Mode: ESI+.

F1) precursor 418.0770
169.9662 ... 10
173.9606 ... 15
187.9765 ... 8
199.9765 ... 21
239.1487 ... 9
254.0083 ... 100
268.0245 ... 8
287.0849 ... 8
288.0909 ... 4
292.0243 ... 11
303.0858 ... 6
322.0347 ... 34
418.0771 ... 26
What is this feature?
Reads as iron adduct ion (FeC12H26O12+). Retention 119 s.

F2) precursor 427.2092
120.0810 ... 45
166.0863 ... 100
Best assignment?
Fragments with one fitting formula: 120.0810 C8H10N+. Commonly read as 120.0810 (phenylalanine immonium), though other structures fit. Retention 121 s.

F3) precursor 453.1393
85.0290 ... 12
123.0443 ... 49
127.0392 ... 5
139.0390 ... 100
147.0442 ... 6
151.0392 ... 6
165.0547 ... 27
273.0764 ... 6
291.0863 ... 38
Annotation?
[M+H]+ of C21H24O11; a weak lead is Catechin 7-O-glucopyranoside, OCC1OC(Oc2cc(O)c3c(c2)OC(c2ccc(O)c(O)c2)C(O)C3)C(O)C(O)C1O or something close to it. Class: Flavonoids. Retention 120 s.
Structure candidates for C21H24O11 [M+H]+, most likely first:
  Catechin 7-O-glucopyranoside, OCC1OC(Oc2cc(O)c3c(c2)OC(c2ccc(O)c(O)c2)C(O)C3)C(O)C(O)C1O 0.38
  Catechin-5-O-glucoside, OCC1OC(Oc2cc(O)cc3c2CC(O)C(c2ccc(O)c(O)c2)O3)C(O)C(O)C1O 0.17
  Catechin 4'-O-glucopyranoside, OCC1OC(Oc2ccc(C3Oc4cc(O)cc(O)c4CC3O)cc2O)C(O)C(O)C1O 0.07
  Catechin 3'-glucoside, OCC1OC(Oc2cc(C3Oc4cc(O)cc(O)c4CC3O)ccc2O)C(O)C(O)C1O 0.05
  other 0.33
Peak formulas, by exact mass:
  85.0290 C4H5O2+
  123.0443 C7H7O2+
  127.0392 C6H7O3+
  139.0390 C7H7O3+
  147.0442 C9H7O2+
  151.0392 C8H7O3+
  165.0547 C9H9O3+
  273.0764 C15H13O5+
  291.0863 C15H15O6+

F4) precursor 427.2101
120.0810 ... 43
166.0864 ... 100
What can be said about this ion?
Fragments with one fitting formula: 166.0864 C9H12NO2+, 120.0810 C8H10N+. Commonly read as 120.0810 (phenylalanine immonium), though other structures fit. Retention 119 s.

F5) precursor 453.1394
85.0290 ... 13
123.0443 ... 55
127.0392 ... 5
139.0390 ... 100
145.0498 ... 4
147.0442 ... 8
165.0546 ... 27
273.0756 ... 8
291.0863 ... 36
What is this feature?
[M+H]+ of C21H24O11; a weak lead is Catechin 7-O-glucopyranoside, OCC1OC(Oc2cc(O)c3c(c2)OC(c2ccc(O)c(O)c2)C(O)C3)C(O)C(O)C1O or something close to it. Class: Flavonoids. Retention 118 s.
Structure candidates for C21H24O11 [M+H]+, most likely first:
  Catechin 7-O-glucopyranoside, OCC1OC(Oc2cc(O)c3c(c2)OC(c2ccc(O)c(O)c2)C(O)C3)C(O)C(O)C1O 0.38
  Catechin-5-O-glucoside, OCC1OC(Oc2cc(O)cc3c2CC(O)C(c2ccc(O)c(O)c2)O3)C(O)C(O)C1O 0.17
  Catechin 4'-O-glucopyranoside, OCC1OC(Oc2ccc(C3Oc4cc(O)cc(O)c4CC3O)cc2O)C(O)C(O)C1O 0.07
  Catechin 3'-glucoside, OCC1OC(Oc2cc(C3Oc4cc(O)cc(O)c4CC3O)ccc2O)C(O)C(O)C1O 0.05
  other 0.33
Peak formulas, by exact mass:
  85.0290 C4H5O2+
  123.0443 C7H7O2+
  127.0392 C6H7O3+
  139.0390 C7H7O3+
  145.0498 C6H9O4+
  147.0442 C9H7O2+
  165.0546 C9H9O3+
  273.0756 C15H13O5+
  291.0863 C15H15O6+

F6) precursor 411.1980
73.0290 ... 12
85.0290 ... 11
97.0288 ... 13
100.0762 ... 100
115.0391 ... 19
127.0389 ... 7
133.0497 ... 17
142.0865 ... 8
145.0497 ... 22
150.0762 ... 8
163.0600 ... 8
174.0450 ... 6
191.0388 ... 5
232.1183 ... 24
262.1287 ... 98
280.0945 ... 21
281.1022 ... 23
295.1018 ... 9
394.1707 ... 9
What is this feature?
Ion formula probably C16H31N2O10+. A better scan would help confirm this. Retention 119 s.
Peak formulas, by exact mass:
  73.0290 C3H5O2+
  85.0290 C4H5O2+
  97.0288 C5H5O2+
  100.0762 C5H10NO+
  115.0391 C5H7O3+
  127.0389 C6H7O3+
  133.0497 C5H9O4+
  142.0865 C7H12NO2+
  145.0497 C6H9O4+
  150.0762 C5H12NO4+
  163.0600 C6H11O5+
  232.1183 C10H18NO5+
  262.1287 C11H20NO6+
  280.0945 C14H16O6+•
  281.1022 C14H17O6+
  295.1018 C11H19O9+
  394.1707 C16H28NO10+ (loss of NH3)

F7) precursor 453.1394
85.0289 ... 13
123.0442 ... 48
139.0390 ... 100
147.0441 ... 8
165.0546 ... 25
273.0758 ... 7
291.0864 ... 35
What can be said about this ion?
[M+H]+ of C21H24O11; a weak lead is Catechin 7-O-glucopyranoside, OCC1OC(Oc2cc(O)c3c(c2)OC(c2ccc(O)c(O)c2)C(O)C3)C(O)C(O)C1O or something close to it. Class: Flavonoids. Retention 119 s.
Structure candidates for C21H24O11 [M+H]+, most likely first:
  Catechin 7-O-glucopyranoside, OCC1OC(Oc2cc(O)c3c(c2)OC(c2ccc(O)c(O)c2)C(O)C3)C(O)C(O)C1O 0.38
  Catechin-5-O-glucoside, OCC1OC(Oc2cc(O)cc3c2CC(O)C(c2ccc(O)c(O)c2)O3)C(O)C(O)C1O 0.17
  Catechin 4'-O-glucopyranoside, OCC1OC(Oc2ccc(C3Oc4cc(O)cc(O)c4CC3O)cc2O)C(O)C(O)C1O 0.07
  Catechin 3'-glucoside, OCC1OC(Oc2cc(C3Oc4cc(O)cc(O)c4CC3O)ccc2O)C(O)C(O)C1O 0.05
  other 0.33
Peak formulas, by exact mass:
  85.0289 C4H5O2+
  123.0442 C7H7O2+
  139.0390 C7H7O3+
  147.0441 C9H7O2+
  165.0546 C9H9O3+
  273.0758 C15H13O5+
  291.0864 C15H15O6+

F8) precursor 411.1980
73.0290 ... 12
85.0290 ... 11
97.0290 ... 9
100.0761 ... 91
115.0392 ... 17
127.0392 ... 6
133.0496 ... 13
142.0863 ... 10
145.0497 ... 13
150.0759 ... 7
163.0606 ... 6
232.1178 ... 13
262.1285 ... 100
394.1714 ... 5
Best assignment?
Ion formula probably C16H31N2O10+. A better scan would help confirm this. Retention 118 s.
Peak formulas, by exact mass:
  73.0290 C3H5O2+
  85.0290 C4H5O2+
  97.0290 C5H5O2+
  100.0761 C5H10NO+
  115.0392 C5H7O3+
  127.0392 C6H7O3+
  133.0496 C5H9O4+
  142.0863 C7H12NO2+
  145.0497 C6H9O4+
  150.0759 C5H12NO4+
  163.0606 C6H11O5+
  232.1178 C10H18NO5+
  262.1285 C11H20NO6+
  394.1714 C16H28NO10+ (loss of NH3)

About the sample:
Organism or sample type: Kerria japonica
Acquired on: Orbitrap Fusion
Preparation in this study: Methanolic extracts of plant tissue analysed on an Orbitrap Fusion mass spectrometer.
Extract: methanol
Method: Orbitrap Fusion
Material: leaf
Project: Moroidin producing plant extracts
